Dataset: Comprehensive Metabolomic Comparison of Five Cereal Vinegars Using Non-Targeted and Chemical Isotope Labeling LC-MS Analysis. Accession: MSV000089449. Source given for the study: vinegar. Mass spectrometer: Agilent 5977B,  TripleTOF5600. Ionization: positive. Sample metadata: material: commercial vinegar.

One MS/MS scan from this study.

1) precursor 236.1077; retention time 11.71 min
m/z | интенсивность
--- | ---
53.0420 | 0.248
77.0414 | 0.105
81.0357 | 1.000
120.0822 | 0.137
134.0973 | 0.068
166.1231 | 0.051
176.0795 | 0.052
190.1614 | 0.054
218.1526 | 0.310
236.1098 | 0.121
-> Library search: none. No confident formula. Small ions: 120.0822 C8H10N+.
